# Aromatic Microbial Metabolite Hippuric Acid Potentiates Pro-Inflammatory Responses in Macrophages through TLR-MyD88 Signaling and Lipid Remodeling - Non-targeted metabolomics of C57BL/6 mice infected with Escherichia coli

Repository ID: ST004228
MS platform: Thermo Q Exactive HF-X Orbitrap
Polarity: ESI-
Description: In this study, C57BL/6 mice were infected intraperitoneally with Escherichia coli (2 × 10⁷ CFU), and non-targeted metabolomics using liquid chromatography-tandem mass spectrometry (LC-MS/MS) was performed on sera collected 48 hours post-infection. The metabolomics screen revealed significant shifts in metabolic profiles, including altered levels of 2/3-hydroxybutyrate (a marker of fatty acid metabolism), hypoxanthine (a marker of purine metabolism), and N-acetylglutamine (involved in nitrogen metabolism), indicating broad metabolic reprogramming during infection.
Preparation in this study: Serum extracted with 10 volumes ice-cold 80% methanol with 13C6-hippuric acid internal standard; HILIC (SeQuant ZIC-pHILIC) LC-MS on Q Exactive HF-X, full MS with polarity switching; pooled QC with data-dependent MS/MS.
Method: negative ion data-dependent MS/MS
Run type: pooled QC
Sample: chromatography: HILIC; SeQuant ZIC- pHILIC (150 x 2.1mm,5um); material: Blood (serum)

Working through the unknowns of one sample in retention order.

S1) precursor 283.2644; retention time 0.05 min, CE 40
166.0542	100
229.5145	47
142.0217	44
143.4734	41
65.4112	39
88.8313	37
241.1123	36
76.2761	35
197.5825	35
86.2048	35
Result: Composition C18H35O2-; not identified further. Much of the strong signal is not assigned to this ion.

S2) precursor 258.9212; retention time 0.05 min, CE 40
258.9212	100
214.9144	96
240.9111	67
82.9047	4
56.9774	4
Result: Reads as inorganic or metal-containing ion.

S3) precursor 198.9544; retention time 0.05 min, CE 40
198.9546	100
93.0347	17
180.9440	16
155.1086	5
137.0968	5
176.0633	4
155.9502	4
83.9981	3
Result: Losses from the precursor: H2O to 180.9440. Formula: undetermined. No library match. The spectrum may be mixed.

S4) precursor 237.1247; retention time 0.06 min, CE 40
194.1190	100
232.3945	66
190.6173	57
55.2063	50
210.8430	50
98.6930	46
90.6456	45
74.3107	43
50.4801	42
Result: Ion formula probably C12H17N2O3-. This scan alone may not settle the call. Much of the strong signal is not assigned to this ion.

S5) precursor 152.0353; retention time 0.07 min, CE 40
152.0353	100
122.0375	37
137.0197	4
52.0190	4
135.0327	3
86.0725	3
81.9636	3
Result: C7H6NO3-; most likely C7H7NO3 as [M-H]-. No structure assigned.

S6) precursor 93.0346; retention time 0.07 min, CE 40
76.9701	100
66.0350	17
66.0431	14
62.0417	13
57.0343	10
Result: Ion formula probably C6H5O-. Much of the strong signal is not assigned to this ion.

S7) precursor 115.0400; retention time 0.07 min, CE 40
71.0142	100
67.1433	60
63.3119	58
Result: Composition C5H7O3-; not identified further. This scan alone may not settle the call. The spectrum may be mixed.

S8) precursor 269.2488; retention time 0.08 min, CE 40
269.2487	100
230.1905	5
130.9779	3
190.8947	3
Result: Ion formula probably C17H33O2-.

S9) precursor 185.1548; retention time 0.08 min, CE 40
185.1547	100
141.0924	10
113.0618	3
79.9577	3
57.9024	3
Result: C11H21O2-; most likely C11H22O2 as [M-H]-. No structure assigned.
Peaks: 185.1547: C11H21O2- (precursor); 141.0924: C8H13O2-; 113.0618: C6H9O2-

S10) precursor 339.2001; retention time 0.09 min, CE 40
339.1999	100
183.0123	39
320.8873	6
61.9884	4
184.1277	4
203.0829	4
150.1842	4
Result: Ranked ion formulas (unconfirmed): C19H31O3S- 0.19. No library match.

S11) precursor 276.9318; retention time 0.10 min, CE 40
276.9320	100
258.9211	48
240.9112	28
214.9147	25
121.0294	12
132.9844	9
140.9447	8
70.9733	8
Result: Losses from the precursor: H2O to 258.9211, 2 H2O to 240.9112. Formula: undetermined. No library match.

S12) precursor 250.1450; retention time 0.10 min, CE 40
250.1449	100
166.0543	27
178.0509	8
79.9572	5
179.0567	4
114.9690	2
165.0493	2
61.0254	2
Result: Ion formula probably C14H20NO3-. This scan alone may not settle the call.

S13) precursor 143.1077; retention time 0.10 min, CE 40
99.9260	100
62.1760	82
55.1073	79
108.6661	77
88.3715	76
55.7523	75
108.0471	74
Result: Ion formula probably C8H15O2-. This scan alone may not settle the call. Much of the strong signal is not assigned to this ion.

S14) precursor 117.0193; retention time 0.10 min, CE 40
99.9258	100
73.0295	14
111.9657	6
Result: Composition C4H5O4-; not identified further. The spectrum may be mixed.

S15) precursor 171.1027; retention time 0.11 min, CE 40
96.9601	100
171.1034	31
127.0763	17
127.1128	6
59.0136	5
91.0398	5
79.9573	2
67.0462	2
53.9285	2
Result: Ion formula probably C9H15O3-. The spectrum may be mixed.
